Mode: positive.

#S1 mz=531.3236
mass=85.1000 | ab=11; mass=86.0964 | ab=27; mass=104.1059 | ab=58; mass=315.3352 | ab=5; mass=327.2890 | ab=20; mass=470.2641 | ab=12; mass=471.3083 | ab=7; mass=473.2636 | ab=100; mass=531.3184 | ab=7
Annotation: Low-mass fragments fit 104.1059 C5H14NO+, 86.0964 C5H12N+, 85.1000 C6H13+. Often a marker: 104.1059 (choline), 86.0964 (leucine or isoleucine immonium); isomers are possible. tR 3.9 min.

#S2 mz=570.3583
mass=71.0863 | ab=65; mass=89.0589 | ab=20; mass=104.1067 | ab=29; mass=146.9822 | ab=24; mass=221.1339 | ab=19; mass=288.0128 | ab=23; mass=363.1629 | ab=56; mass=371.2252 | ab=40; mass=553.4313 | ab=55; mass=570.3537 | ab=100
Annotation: Ion formula C28H54NNaO7P+; adduct and structure open. This scan alone may not settle the call. tR 3.9 min.

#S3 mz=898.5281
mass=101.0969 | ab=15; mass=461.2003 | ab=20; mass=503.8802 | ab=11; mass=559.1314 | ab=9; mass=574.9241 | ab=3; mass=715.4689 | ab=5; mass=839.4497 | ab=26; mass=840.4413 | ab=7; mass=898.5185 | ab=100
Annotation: Ion formula probably C48H78NNaO11P+. This scan alone may not settle the call. Confidence 0.72. tR 3.9 min.
Ranked candidates for C48H78NO11P [M+Na]+: CCC=CCC(O)C=CC=CC=CC(O)CC=CCC=CCCC(=O)OCC(COP(=O)([O-])OCC[N+](C)(C)C)OC(=O)CCCCCCCCc1oc(CCC)c(C)c1C, p=0.13 | CCC=CCC(O)C=CC=CC=CC(O)CC=CCC=CCCC(=O)OC(COC(=O)CCCCCCCCc1oc(CCC)c(C)c1C)COP(=O)([O-])OCC[N+](C)(C)C, p=0.06 | CCC=CCC(O)C=CC=CCC=CC=CC(O)C=CCCCC(=O)OC(COC(=O)CCCCCCCCc1oc(CCC)c(C)c1C)COP(=O)([O-])OCC[N+](C)(C)C, p=0.05 | CCC=CCC(O)C=CC=CCC=CC=CC(O)C=CCCCC(=O)OCC(COP(=O)([O-])OCC[N+](C)(C)C)OC(=O)CCCCCCCCc1oc(CCC)c(C)c1C, p=0.04 | CCC=CCC=CCC=CCC=CCC=CCCCC(=O)OCC(COP(=O)([O-])OCC[N+](C)(C)C)OC(=O)CCCC=CCC1C(=O)CC(O)C1C=CC(O)CCCCC, p=0.03 | other, p=0.69
Peak assignments: 101.0969 C6H13O+ | 559.1314 C25H29NaO11P+ | 839.4497 C45H69NaO11P+ (C3H9N lost) | 840.4413 C44H68NNaO11P+ (C4H10 lost) | 898.5185 precursor

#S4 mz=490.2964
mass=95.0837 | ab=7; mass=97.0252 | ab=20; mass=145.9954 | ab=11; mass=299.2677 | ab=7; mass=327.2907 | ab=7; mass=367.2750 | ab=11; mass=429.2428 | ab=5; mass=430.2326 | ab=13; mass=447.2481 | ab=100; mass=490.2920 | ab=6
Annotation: Tentatively the lipid LPE 17:0 (C22H46NO7P, [M+Na]+). Confidence 0.91. tR 4.0 min.
Peak assignments: 97.0252 C3H6NaO2+ | 327.2907 C20H39O3+ | 430.2326 C19H38NNaO6P+ (C3H8O lost) | 447.2481 C20H41NaO7P+ (C2H5N lost) | 490.2920 precursor

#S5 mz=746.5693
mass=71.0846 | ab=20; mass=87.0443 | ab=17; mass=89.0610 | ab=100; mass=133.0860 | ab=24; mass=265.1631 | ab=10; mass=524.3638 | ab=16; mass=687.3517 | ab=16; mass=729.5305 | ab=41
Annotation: Ion C37H80NO13+, likely [M+NH4]+ of C37H76O13; structure open. tR 4.1 min.

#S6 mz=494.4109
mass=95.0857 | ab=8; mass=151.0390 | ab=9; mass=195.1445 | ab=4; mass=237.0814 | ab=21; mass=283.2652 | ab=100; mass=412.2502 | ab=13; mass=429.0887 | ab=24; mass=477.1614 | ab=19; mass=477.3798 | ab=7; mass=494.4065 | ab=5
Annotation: Ion formula C26H56NO7+; adduct and structure open. This scan alone may not settle the call. Some main peaks are unassigned, so the spectrum may be mixed. tR 4.3 min.

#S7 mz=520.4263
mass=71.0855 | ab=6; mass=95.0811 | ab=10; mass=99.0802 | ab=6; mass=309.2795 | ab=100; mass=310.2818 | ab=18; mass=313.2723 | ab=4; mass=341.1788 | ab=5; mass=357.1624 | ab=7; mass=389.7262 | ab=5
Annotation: Ion C28H58NO7+, likely [M+NH4]+ of C28H54O7; structure open. Some main peaks are unassigned, so the spectrum may be mixed. tR 4.4 min.

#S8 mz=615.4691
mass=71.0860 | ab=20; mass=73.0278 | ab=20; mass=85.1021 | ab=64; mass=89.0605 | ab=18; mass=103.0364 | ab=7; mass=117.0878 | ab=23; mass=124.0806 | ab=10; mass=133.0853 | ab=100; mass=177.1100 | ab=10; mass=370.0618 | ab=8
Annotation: Low-mass fragments fit 89.0605 C4H9O2+, 85.1021 C6H13+, 73.0278 C3H5O2+, 71.0860 C5H11+. Often a marker: 89.0605 (polyethylene glycol unit); isomers are possible. tR 4.6 min.

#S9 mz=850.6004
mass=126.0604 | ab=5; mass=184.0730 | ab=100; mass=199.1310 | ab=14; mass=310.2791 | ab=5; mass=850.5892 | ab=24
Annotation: Likely the lipid PC 40:6;O (C48H84NO9P, [M+H]+). Confidence 0.75. tR 4.7 min.
Peak assignments: 184.0730 C5H15NO4P+ | 850.5892 precursor

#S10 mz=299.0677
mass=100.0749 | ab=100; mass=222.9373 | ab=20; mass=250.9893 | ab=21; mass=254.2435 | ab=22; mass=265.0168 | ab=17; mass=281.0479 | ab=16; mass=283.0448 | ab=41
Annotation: Likely siloxane background ion. This scan alone may not settle the call. Confidence 0.93. tR 5.0 min.

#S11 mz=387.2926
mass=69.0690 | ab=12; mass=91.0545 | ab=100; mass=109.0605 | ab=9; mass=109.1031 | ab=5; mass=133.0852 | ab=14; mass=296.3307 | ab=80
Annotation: Ion formula probably C25H39O3+. Confidence 0.74. tR 5.3 min.
Peak assignments: 69.0690 C5H9+ | 91.0545 C7H7+

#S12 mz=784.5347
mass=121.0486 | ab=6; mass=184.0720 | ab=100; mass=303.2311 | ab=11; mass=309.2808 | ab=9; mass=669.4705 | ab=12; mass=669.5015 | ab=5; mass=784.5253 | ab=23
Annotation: Ion formula probably C46H75NO7P+. Another ion of the same compound would help confirm this. Confidence 0.53. tR 5.5 min.
Peak assignments: 121.0486 C4H9O4+ | 184.0720 C5H15NO4P+ | 303.2311 C20H31O2+ | 669.5015 C42H70O4P+ | 784.5253 precursor

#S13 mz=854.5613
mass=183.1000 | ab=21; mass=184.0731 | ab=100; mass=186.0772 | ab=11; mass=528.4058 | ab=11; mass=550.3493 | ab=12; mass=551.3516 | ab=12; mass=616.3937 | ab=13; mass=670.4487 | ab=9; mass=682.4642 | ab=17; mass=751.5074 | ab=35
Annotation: Ion C46H81NO11P+, likely [M+H]+ of C46H80NO11P; structure open. Confidence 0.74. tR 5.6 min.
Ranked candidates for C46H80NO11P [M+H]+: PC(18:4(6Z,9Z,12Z,15Z)/PGF1alpha), CCC=CCC=CCC=CCC=CCCCCC(=O)OCC(COP(=O)([O-])OCC[N+](C)(C)C)OC(=O)CCCCCCC1C(O)CC(O)C1C=CC(O)CCCCC, p=0.10 | CCC=CCC(O)C=CC1C2CC(OO2)C1CC=CCCCC(=O)OC(COC(=O)CCCCCCCC=CCCCCCCCC)COP(=O)([O-])OCC[N+](C)(C)C, p=0.06 | other, p=0.84
Peak assignments: 184.0731 C5H15NO4P+ | 528.4058 C33H54NO4+ | 550.3493 C27H53NO8P+ | 551.3516 C31H52O6P+ | 682.4642 C34H69NO10P+ | 751.5074 C39H76O11P+

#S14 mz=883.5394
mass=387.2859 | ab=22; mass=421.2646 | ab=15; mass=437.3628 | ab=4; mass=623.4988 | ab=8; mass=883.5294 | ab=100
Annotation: Ion formula probably C47H80O13P+. Likely class: Glycerophospholipids. Confidence 0.84. tR 5.7 min.
Peak assignments: 437.3628 C27H49O4+ | 883.5294 precursor

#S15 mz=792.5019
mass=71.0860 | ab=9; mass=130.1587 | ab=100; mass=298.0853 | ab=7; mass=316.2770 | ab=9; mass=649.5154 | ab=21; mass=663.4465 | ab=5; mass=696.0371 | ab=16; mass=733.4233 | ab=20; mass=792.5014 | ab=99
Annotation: Mass differences fit C3H9N to 733.4233. Low-mass fragments fit 130.1587 C8H20N+, 71.0860 C5H11+. tR 5.7 min.

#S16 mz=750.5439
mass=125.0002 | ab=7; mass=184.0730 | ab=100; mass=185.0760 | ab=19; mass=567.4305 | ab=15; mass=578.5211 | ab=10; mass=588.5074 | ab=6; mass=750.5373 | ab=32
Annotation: Ion formula probably C43H77NO7P+. Likely class: Glycerophospholipids. Confidence 0.82. tR 5.8 min.
Peak assignments: 125.0002 C2H6O4P+ | 184.0730 C5H15NO4P+ | 567.4305 C36H57NO4+• | 588.5074 C34H71NO4P+ | 750.5373 precursor

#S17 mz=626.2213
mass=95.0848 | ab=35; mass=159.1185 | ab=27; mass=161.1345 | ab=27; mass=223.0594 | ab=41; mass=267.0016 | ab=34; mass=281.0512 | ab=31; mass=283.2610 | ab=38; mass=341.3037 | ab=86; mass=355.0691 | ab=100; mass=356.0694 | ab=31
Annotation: Low-mass fragments fit 95.0848 C7H11+. tR 5.8 min.

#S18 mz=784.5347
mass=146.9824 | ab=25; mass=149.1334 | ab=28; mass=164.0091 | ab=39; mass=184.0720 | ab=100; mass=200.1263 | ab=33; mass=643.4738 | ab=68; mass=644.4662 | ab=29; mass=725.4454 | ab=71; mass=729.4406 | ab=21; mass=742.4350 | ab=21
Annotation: Ion formula probably C44H76NNaO7P+. This scan alone may not settle the call. Confidence 0.69. tR 5.9 min.
Peak assignments: 146.9824 C2H5NaO4P+ | 149.1334 C11H17+ | 164.0091 C2H8NNaO4P+ | 200.1263 C8H19NNaO3+ | 643.4738 C43H63O4+

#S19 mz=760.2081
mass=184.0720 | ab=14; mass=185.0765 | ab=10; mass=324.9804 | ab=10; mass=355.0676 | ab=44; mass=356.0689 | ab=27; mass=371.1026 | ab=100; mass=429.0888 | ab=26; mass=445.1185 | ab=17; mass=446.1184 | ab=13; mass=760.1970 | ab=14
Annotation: Likely siloxane background ion. Confidence 0.95. tR 6.1 min.

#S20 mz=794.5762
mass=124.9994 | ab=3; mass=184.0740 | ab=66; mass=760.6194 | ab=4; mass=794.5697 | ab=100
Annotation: Ion C45H81NO8P+, likely [M+H]+ of C45H80NO8P; structure open. Likely class: Glycerophospholipids. Confidence 0.89. tR 6.2 min.
Peak assignments: 124.9994 C2H6O4P+ | 184.0740 C5H15NO4P+ | 794.5697 precursor

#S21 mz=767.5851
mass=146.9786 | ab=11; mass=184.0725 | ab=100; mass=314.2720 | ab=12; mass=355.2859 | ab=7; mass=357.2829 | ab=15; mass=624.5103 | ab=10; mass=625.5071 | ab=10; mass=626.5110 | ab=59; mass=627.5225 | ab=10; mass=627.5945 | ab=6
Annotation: Ion formula probably C44H81NO7P+. Likely class: Glycerophospholipids. The selected precursor is its M+1 isotope peak. Confidence 0.83. tR 6.3 min.

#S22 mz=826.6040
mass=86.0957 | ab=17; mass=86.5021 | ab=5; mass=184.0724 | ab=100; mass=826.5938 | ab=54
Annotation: Ion C46H85NO9P+, likely [M+H]+ of C46H84NO9P; structure open. This scan alone may not settle the call. Confidence 0.72. tR 6.3 min.
Peak assignments: 86.0957 C5H12N+ | 184.0724 C5H15NO4P+ | 826.5938 precursor

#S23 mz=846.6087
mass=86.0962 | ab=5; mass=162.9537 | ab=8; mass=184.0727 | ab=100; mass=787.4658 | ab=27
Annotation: Ion formula probably C49H85NO8P+. Confidence 0.82. tR 6.4 min.
Peak assignments: 86.0962 C5H12N+ | 184.0727 C5H15NO4P+

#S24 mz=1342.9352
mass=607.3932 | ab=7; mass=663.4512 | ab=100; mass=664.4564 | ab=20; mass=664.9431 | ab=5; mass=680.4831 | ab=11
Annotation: Ion formula probably C84H130NO8P2+. Another ion of the same compound would help confirm this. Some main peaks are unassigned, so the spectrum may be mixed. tR 6.6 min.

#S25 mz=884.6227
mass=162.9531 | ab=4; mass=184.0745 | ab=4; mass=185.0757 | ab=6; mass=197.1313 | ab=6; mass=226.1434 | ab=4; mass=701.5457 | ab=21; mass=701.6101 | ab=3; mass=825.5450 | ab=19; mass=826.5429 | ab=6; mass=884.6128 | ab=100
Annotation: Ion formula probably C50H88NNaO8P+. Confidence 0.63. tR 6.7 min.
Peak assignments: 184.0745 C12H10NO+ | 197.1313 C15H17+ | 226.1434 C12H20NO3+ | 825.5450 C47H79NaO8P+ (C3H9N lost) | 826.5429 C47H80NaO8P+• | 884.6128 precursor

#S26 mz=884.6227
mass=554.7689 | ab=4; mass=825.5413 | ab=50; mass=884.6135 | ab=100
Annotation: Likely the lipid PC 42:6 (C50H88NO8P, [M+Na]+). This scan alone may not settle the call. Confidence 0.72. tR 6.7 min.
Peak assignments: 825.5413 C47H79NaO8P+ (C3H9N lost) | 884.6135 precursor

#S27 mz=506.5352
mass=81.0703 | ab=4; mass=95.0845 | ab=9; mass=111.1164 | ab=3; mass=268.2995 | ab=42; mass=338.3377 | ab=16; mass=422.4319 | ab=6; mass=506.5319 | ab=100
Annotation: Ion formula probably C34H68NO+. Confidence 0.73. tR 6.9 min.
Ranked candidates for C34H67NO [M+H]+: N-[(Z)-octadec-9-enyl]hexadecanamide, CCCCCCCCC=CCCCCCCCCNC(=O)CCCCCCCCCCCCCCC, p=0.43 | N-dodecyldocos-13-enamide, CCCCCCCCC=CCCCCCCCCCCCC(=O)NCCCCCCCCCCCC, p=0.06 | other, p=0.51
Peak assignments: 81.0703 C6H9+ | 95.0845 C7H11+ | 111.1164 C8H15+ | 268.2995 C18H38N+ | 506.5319 precursor

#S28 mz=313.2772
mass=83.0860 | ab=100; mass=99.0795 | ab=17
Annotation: Ion formula probably C19H37O3+. May be an in-source fragment. Confidence 0.81. tR 7.3 min.
Peak assignments: 83.0860 C6H11+ | 99.0795 C6H11O+

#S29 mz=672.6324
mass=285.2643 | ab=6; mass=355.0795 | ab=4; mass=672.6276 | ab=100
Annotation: Likely the lipid Cer 42:1;O2 (C42H83NO3, [M+Na]+). Another ion of the same compound would help confirm this. Confidence 0.89. tR 7.4 min.

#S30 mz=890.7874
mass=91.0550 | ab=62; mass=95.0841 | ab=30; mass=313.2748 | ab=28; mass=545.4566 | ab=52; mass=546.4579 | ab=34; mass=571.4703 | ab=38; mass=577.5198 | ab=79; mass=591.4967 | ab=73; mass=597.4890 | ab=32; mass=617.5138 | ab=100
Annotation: Ion C55H104NO7+, likely [M+NH4]+ of C55H100O7; structure open. Likely class: Glycerolipids. This scan alone may not settle the call. Confidence 0.91. tR 7.5 min.
Peak assignments: 91.0550 C7H7+ | 313.2748 C19H37O3+ | 545.4566 C35H61O4+ | 577.5198 C37H69O4+ | 591.4967 C37H67O5+ | 617.5138 C39H69O5+

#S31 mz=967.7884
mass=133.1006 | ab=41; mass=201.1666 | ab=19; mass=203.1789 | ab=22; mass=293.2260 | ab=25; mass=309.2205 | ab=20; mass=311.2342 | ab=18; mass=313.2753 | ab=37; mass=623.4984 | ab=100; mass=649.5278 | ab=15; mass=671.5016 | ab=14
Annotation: Low-mass fragments fit 133.1006 C10H13+. tR 7.7 min.

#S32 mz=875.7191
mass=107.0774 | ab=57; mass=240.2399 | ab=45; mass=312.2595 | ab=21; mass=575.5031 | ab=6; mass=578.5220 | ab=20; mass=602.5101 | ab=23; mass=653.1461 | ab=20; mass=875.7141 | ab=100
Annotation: Ion formula probably C55H96NaO6+. Another ion of the same compound would help confirm this. tR 7.8 min.

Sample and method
Instrument: 6560 Q-TOF LC/MS
Study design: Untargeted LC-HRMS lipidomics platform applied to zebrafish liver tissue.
Sample: run type: pooled QC
Data set: Lipidomics of zebrafish liver tissues
Accession: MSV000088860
